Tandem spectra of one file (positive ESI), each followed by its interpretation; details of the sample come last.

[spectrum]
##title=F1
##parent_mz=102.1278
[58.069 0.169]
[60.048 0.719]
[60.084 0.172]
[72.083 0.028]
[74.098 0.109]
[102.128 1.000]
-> Best ion formula, uncertain: C6H16N+. Much of the strong signal is not assigned to this ion. Eluted at 7.8 min.

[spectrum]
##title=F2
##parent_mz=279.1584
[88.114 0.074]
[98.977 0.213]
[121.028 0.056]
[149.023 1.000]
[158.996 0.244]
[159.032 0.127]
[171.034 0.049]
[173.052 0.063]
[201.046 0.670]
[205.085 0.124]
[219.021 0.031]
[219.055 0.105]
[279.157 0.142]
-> Likely calcium adduct ion: CaC10H27N2O4+. Eluted at 7.8 min.

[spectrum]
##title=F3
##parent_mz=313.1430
[57.077 0.045]
[59.065 0.034]
[91.055 0.660] (C7H7+)
[149.023 1.000] (C8H5O3+)
[170.048 0.039]
[205.085 0.363] (C12H13O3+)
[212.129 0.092]
[239.064 0.057]
[271.930 0.037]
[313.143 0.459] (precursor)
-> Likely Benzyl butyl phthalate, CCCCOC(=O)c1ccccc1C(=O)OCc1ccccc1 or a close isomer (C19H20O4, [M+H]+). Likely class: Benzene and substituted derivatives. Eluted at 7.8 min.
Structure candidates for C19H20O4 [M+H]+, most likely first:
  Benzyl butyl phthalate, CCCCOC(=O)c1ccccc1C(=O)OCc1ccccc1, p=0.44
  something else, p=0.56

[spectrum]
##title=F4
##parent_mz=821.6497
[184.073 0.026]
[638.582 0.095]
[762.574 0.198] (C43H82NNaO6P+ (loss of C3H9N))
[763.605 0.118] (C43H85N2NaO5P+ (loss of C3H6O))
[821.647 1.000] (precursor)
-> Likely the lipid SM 41:2;O2 (C46H91N2O6P, [M+Na]+). Eluted at 7.8 min.

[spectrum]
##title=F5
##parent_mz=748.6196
[184.073 0.192] (C5H15NO4P+)
[607.566 0.146] (C39H75O4+)
[748.618 1.000] (precursor)
-> Likely formula C42H86NO7P ([M+H]+, ion C42H87NO7P+). Likely class: Glycerophospholipids. Eluted at 7.9 min.

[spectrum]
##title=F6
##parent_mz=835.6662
[652.599 0.131]
[776.591 0.233] (C44H84NNaO6P+ (loss of C3H9N))
[835.663 1.000] (precursor)
-> Likely formula C47H93N2O6P ([M+Na]+, ion C47H93N2NaO6P+). Eluted at 7.9 min.

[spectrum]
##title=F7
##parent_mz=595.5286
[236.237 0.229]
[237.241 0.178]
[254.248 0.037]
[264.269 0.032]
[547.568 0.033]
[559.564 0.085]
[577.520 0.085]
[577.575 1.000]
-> Best ion formula, uncertain: C37H71O5+. Much of the strong signal is not assigned to this ion. Eluted at 8.0 min.

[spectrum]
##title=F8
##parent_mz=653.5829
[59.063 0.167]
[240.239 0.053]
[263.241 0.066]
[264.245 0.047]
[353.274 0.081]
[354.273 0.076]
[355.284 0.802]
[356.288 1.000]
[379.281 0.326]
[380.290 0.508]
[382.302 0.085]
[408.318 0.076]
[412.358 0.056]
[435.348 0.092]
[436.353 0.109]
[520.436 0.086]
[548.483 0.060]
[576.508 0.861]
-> Best ion formula, uncertain: C39H77N2O5+. This ion alone may not settle the call. Eluted at 8.0 min.

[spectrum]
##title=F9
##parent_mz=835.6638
[652.600 0.112]
[776.593 0.213] (C44H84NNaO6P+ (loss of C3H9N))
[835.665 1.000] (precursor)
-> Likely formula C47H93N2O6P ([M+Na]+, ion C47H93N2NaO6P+). Eluted at 8.1 min.

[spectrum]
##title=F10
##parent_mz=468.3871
[89.062 0.079]
[133.087 0.118]
[177.114 0.105]
[283.175 0.714] (C12H27O7+)
[451.364 0.203] (C24H51O7+ (loss of NH3))
[468.389 1.000] (precursor)
-> [M+NH4]+ of C24H50O7; a weak lead is Hexaethylene glycol monododecyl ether, CCCCCCCCCCCCOCCOCCOCCOCCOCCOCCO or something close to it. Likely class: Organooxygen compounds. Eluted at 8.2 min.
Structure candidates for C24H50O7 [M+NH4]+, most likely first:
  Hexaethylene glycol monododecyl ether, CCCCCCCCCCCCOCCOCCOCCOCCOCCOCCO, p=0.27
  CCCCCCCCCCC(C)OCCOCCOCCOCCOCCOCCO (in silico), p=0.04
  CCCCCCCC(CCCC)OCCOCCOCCOCCOCCOCCO, p=0.03
  something else, p=0.66

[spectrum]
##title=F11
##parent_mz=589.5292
[59.063 0.187]
[370.357 0.168]
[554.517 0.047] (C37H66N2O+•)
[589.531 1.000] (precursor)
-> Ion formula C37H69N2O3+; adduct and structure open. This ion alone may not settle the call. Eluted at 8.2 min.

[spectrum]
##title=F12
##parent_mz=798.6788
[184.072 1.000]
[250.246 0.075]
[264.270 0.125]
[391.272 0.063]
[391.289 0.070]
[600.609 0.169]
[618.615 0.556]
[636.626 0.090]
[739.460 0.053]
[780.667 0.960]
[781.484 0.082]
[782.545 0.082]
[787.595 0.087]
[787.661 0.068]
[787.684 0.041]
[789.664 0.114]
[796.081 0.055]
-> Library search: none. Formula: undetermined. Mass differences fit H2O to 780.667, C6H12O6 to 618.615. Eluted at 8.2 min.

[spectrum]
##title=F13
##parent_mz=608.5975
[236.237 0.382] (C16H30N+)
[250.251 0.050]
[254.248 0.041] (C16H32NO+)
[560.573 0.030]
[572.578 0.095] (C39H74NO+ (loss of 2 H2O))
[590.587 1.000] (C39H76NO2+ (loss of H2O))
[608.595 0.256] (precursor)
-> Tentatively the lipid Cer 39:1;O2 (C39H77NO3, [M+H]+). Eluted at 8.3 min.

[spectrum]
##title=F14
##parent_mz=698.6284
[88.114 0.169]
[282.281 0.038] (C18H36NO+)
[369.354 0.093] (C27H45+)
[371.354 0.029] (C23H47O3+)
[439.379 0.126] (C27H51O4+)
[467.409 0.144] (C29H55O4+)
[495.443 0.037] (C31H59O4+)
[521.131 0.025]
[579.536 0.067] (C37H71O4+)
[583.543 0.038] (C40H71O2+)
[625.375 0.029]
[638.164 0.060]
[639.156 0.094]
[663.575 0.025]
[681.450 0.034]
[681.559 0.070]
[681.611 0.033]
[698.626 1.000] (precursor)
-> Best ion formula, uncertain: C42H84NO6+. Eluted at 8.3 min.

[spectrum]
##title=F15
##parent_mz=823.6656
[640.599 0.105]
[764.593 0.240] (C43H84NNaO6P+ (loss of C3H9N))
[823.665 1.000] (precursor)
-> Lipid SM 41:1;O2 (C46H93N2O6P, [M+Na]+); chains and positions are not fixed. Eluted at 8.3 min.

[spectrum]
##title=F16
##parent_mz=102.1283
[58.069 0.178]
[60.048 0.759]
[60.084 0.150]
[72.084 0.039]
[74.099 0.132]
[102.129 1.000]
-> Best ion formula, uncertain: C6H16N+. Much of the strong signal is not assigned to this ion. Eluted at 8.3 min.

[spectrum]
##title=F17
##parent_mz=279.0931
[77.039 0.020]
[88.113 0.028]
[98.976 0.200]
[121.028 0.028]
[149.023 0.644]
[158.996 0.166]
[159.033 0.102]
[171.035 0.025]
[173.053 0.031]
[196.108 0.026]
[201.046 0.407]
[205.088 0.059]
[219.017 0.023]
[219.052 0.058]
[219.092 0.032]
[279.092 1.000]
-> Ion formula C18H16OP+; adduct and structure open. Eluted at 8.3 min.

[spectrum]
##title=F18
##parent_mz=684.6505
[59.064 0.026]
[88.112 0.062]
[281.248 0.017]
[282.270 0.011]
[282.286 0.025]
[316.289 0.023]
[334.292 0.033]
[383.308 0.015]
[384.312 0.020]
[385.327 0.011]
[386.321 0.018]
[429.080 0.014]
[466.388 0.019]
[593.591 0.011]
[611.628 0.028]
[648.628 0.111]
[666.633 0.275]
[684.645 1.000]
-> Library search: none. Formula: undetermined. Mass differences fit 2 H2O to 648.628. Low-mass fragments fit 88.112 C5H14N+. Eluted at 8.4 min.

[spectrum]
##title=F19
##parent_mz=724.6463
[88.113 0.112]
[100.113 0.057]
[102.127 0.038]
[264.270 0.024] (C18H34N+)
[361.273 0.018] (C23H37O3+)
[369.349 0.025]
[370.358 0.036] (C27H46+•)
[425.320 0.026]
[439.380 0.020] (C27H51O4+)
[465.398 0.025]
[467.414 0.019]
[521.460 0.028] (C33H61O4+)
[604.600 0.049] (C40H78NO2+)
[605.539 0.025] (C38H71NO4+•)
[605.601 0.061]
[606.587 0.018]
[625.634 0.016]
[724.647 1.000] (precursor)
-> Best ion formula, uncertain: C44H86NO6+. Eluted at 8.4 min.

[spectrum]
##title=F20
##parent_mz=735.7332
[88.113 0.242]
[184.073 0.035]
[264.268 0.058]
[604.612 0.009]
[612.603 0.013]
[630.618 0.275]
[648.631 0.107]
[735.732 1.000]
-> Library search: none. Candidate ion formulas, none certain: C47H95N2O3+, score 0.38. Low-mass fragments fit 88.113 C5H14N+. Eluted at 8.4 min.

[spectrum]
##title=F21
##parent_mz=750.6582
[88.113 0.999]
[102.130 0.211]
[103.088 0.112]
[184.071 0.258]
[185.080 0.106]
[264.270 0.252] (C18H34N+)
[265.267 0.111]
[282.278 0.157] (C18H36NO+)
[361.275 0.110] (C23H37O3+)
[491.404 0.245]
[493.423 0.143] (C31H57O4+)
[519.436 0.419]
[547.468 0.222]
[630.623 1.000] (C42H80NO2+)
[631.623 0.111]
[633.623 0.440]
[644.579 0.235] (C38H78NO6+)
[648.643 0.164]
-> Best ion formula, uncertain: C46H88NO6+. Eluted at 8.4 min.

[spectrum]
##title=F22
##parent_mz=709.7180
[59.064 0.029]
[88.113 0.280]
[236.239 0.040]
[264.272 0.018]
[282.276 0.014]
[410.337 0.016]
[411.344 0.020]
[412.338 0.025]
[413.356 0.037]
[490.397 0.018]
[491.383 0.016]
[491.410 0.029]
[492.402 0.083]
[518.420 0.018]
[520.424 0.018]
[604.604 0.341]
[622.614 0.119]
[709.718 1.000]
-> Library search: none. Candidate ion formulas, none certain: C45H93N2O3+, score 0.12. Low-mass fragments fit 88.113 C5H14N+. Eluted at 8.5 min.

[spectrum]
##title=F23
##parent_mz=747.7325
[59.064 0.502]
[184.074 0.136]
[262.253 0.036]
[264.270 0.149] (C18H34N+)
[347.171 0.040]
[370.350 0.045]
[403.240 0.064]
[459.299 0.045]
[612.609 0.062]
[630.618 1.000] (C42H80NO2+)
[648.626 0.369] (C42H82NO3+ (loss of C6H13N))
[747.731 0.122] (precursor)
-> Tentatively the lipid Cer 48:3;O2 (C48H91NO3, [M+NH4]+). Eluted at 8.5 min.

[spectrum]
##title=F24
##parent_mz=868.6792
[184.073 0.114]
[778.594 0.007]
[810.567 0.009]
[810.605 0.100] (C44H86NNaO8P+ (loss of C4H10))
[837.662 0.008]
[837.691 0.009]
[838.673 0.014]
[838.709 0.009]
[851.677 0.006]
[868.675 1.000] (precursor)
-> Best ion formula, uncertain: C48H96NNaO8P+. Eluted at 8.5 min.

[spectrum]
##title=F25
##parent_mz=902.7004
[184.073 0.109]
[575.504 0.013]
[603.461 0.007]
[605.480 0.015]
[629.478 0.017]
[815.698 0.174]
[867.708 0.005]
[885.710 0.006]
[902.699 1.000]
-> Best ion formula, uncertain: C54H97NO7P+. Eluted at 8.6 min.

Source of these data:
Species: Homo sapiens
Run details: clinical group: Sudden Infant Death Syndrome; material: postmortem serum; method: positive mode
Study: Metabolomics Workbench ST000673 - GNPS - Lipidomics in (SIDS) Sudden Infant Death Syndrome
